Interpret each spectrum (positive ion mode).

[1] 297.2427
strong (>30%): 81.070 [C6H9+] 93.068 95.085 [C7H11+] 109.102 113.095 [C7H13O+] 261.218 279.233
medium (5-30%): 79.053 [C6H7+] 82.072 83.085 [C6H11+] 107.085 [C8H11+] 153.126 [C10H17O+] 243.210 [C18H27+] 280.239
What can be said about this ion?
The ion is C18H33O3+. tR 249 s.

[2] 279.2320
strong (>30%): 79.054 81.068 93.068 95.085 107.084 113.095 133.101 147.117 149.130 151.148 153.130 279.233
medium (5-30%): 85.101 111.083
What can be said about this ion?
Small ions: 151.148 C11H19+, 147.117 C11H15+, 133.101 C10H13+, 113.095 C7H13O+, 85.101 C6H13+, 79.054 C6H7+. tR 249 s.

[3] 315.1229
strong (>30%): 149.059 [C9H9O2+]
medium (5-30%): 93.069 [C7H9+] 105.033 [C7H5O+] 150.064
weak (<5%): 77.037 91.054 134.108 193.017 195.145 216.998 223.129 227.119 253.212 266.335
Annotation?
The ion is C18H19O5+. This scan alone may not settle the call. tR 249 s.
Candidates for C18H18O5 [M+H]+, with the chance of each: Diethylene glycol dibenzoate, O=C(OCCOCCOC(=O)c1ccccc1)c1ccccc1: 0.19; none of these: 0.81

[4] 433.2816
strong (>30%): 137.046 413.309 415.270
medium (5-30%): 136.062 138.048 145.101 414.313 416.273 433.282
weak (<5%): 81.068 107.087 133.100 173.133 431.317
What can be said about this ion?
Neutral losses: H2O to 415.270. Small ions: 145.101 C11H13+, 137.046 C5H5N4O+. tR 251 s.

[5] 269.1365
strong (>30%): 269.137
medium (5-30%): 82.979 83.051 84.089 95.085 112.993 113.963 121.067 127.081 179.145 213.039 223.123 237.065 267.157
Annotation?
Small ions: 95.085 C7H11+. tR 251 s.

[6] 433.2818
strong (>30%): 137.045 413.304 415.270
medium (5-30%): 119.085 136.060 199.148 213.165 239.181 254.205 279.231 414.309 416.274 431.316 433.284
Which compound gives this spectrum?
Neutral losses: H2O to 415.270. Small ions: 137.045 C5H5N4O+, 119.085 C9H11+. tR 252 s.

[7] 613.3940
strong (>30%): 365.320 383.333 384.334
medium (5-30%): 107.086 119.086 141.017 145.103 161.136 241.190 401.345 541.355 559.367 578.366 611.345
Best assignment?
The ion is C33H57O10+. This scan alone may not settle the call. tR 252 s.

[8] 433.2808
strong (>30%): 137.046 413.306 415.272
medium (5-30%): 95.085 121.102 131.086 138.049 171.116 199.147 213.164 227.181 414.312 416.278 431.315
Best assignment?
Small ions: 171.116 C13H15+, 137.046 C5H5N4O+, 131.086 C10H11+, 95.085 C7H11+. tR 252 s.

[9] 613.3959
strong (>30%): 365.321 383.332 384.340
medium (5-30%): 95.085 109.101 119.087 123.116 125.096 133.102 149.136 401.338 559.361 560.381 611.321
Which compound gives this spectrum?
The ion is C33H57O10+. This scan alone may not settle the call. tR 253 s.

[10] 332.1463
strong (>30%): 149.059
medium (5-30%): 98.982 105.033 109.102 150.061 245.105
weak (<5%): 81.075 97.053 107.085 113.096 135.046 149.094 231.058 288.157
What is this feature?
Formula candidates: C14H26N3O2S2+ 0.13. tR 253 s.

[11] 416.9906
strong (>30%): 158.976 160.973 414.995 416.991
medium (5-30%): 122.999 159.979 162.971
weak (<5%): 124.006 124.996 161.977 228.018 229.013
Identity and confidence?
Reads as inorganic or metal-containing ion. tR 253 s.

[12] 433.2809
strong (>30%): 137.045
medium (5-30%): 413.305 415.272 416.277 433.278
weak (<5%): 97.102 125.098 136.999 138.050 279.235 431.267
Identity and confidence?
Formula candidates: C23H37N4O4+ 0.56. Top candidate: [M+H]+ of C23H36N4O4. Small ions: 137.045 C5H5N4O+. tR 254 s.

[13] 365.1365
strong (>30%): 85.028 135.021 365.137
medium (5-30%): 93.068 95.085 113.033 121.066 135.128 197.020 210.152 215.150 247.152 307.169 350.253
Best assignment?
Small ions: 95.085 C7H11+. tR 254 s.

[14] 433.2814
strong (>30%): 137.046 [C5H5N4O+] 415.272 433.284 [precursor]
medium (5-30%): 138.046 416.275
weak (<5%): 94.041 119.036 134.104 135.116 [C10H15+] 145.099 150.099 162.022 339.274 431.275
What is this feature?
Ion formula probably C23H37N4O4+. tR 255 s.

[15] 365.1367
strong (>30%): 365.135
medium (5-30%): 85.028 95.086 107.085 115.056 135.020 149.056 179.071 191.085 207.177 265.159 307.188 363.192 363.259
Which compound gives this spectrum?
Ion formula probably C20H22NaO5+. This scan alone may not settle the call. tR 255 s.

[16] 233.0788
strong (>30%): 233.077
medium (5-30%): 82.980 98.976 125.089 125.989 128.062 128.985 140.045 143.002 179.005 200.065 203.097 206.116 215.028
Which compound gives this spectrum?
Ion formula probably C11H14NaO4+. This scan alone may not settle the call. Much of the strong signal is not assigned to this ion. tR 257 s.

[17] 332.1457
strong (>30%): 98.984 149.060 [C9H9O2+] 332.142 [precursor]
medium (5-30%): 93.070 [C7H9+] 99.079 105.033 125.094 150.063 171.101 176.987 189.044 277.224 288.149 330.175
Annotation?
Ion formula probably C19H20F2NO2+. tR 257 s.

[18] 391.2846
strong (>30%): 337.253 355.263 [C24H35O2+]
medium (5-30%): 95.085 [C7H11+] 105.070 [C8H9+] 131.085 [C10H11+] 133.102 [C10H13+] 145.101 [C11H13+] 159.116 [C12H15+] 199.148 [C15H19+] 319.242 [C24H31+] 338.258 356.267 373.276
weak (<5%): 374.276
What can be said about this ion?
[M+H-H2O]+ of C24H40O5; probably cholic acid, CC(CCC(=O)O)C1CCC2C3C(O)CC4CC(O)CCC4(C)C3CC(O)C12C or a near isomer. Likely class: Steroids and steroid derivatives. tR 258 s.
Candidates, with the chance of each: cholic acid, CC(CCC(=O)O)C1CCC2C3C(O)CC4CC(O)CCC4(C)C3CC(O)C12C as [M+H-H2O]+: 0.36; CC(CCC(=O)O)C1CCC2C3CCC4CC(O)CCC4(C)C34OC4CC12C as [M+H]+: 0.04; 3beta-Hydroxy-11-oxo-5beta-cholan-24-oic Acid, CC(CCC(=O)O)C1CCC2C3CCC4CC(O)CCC4(C)C3C(=O)CC12C as [M+H]+: 0.04; CC(CCC(=O)O)C1CCC2C3C(O)CC4CC(O)CCC4(C)C3C(O)CC12C as [M+H-H2O]+: 0.04; 3alpha,12alpha,15alpha-Trihydroxy-5beta-cholan-24-oic Acid, CC(CCC(=O)O)C1CC(O)C2C3CCC4CC(O)CCC4(C)C3CC(O)C12C as [M+H-H2O]+: 0.04; none of these: 0.48

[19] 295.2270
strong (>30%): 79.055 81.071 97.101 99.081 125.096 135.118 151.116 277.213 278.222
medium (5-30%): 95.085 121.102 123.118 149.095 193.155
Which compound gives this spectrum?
The ion is C18H31O3+. tR 258 s.

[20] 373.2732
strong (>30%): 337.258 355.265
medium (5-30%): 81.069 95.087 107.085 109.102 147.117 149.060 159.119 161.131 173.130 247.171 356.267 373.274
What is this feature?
The ion is C24H37O3+. tR 258 s.

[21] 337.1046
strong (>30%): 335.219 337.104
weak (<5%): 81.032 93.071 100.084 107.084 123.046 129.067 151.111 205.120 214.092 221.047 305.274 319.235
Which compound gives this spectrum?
Ion formula probably C18H18NaO5+. tR 259 s.

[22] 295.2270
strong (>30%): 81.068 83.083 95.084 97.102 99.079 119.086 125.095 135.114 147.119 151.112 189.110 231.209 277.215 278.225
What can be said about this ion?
The ion is C18H31O3+. tR 259 s.

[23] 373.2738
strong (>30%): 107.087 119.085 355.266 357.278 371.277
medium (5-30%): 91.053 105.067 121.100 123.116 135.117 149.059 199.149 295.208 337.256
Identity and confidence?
The ion is C24H37O3+. tR 259 s.

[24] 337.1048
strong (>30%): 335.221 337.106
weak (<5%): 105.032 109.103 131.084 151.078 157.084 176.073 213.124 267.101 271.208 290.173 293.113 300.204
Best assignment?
The ion is C18H18NaO5+. Another ion of the same compound would help confirm this. tR 259 s.

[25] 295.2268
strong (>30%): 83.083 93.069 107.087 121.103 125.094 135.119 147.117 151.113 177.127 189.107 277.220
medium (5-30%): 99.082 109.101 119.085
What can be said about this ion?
No annotation. tR 259 s.

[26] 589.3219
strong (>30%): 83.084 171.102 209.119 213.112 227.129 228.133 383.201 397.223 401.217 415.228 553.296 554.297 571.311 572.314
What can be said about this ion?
The ion is C29H49O12+. This scan alone may not settle the call. tR 260 s.

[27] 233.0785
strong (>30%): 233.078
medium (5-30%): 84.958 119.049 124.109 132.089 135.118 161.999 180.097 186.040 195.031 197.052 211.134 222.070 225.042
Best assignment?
Ion formula probably C11H14NaO4+. This scan alone may not settle the call. tR 260 s.

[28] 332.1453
strong (>30%): 149.060 [C9H9O2+]
medium (5-30%): 81.071 93.068 95.085 [C7H11+] 97.100 105.033 [C7H5O+] 116.047 171.102 189.112 231.061 [C14H9F2O+] 245.110 288.145 314.220 332.141 [precursor]
Annotation?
Ion formula probably C19H20F2NO2+. tR 260 s.

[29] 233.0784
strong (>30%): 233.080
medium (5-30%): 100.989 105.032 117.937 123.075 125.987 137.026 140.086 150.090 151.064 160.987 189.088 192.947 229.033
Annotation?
Neutral losses: CO2 to 189.088. tR 261 s.

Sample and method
Organism: Homo sapiens
Acquired on: maXis
Extract: ethanol extraction
Material: stool
Recent antibiotic use: <6 months
Project: CMI - UVA Fecal Metabolomics 10.11.2018
Repository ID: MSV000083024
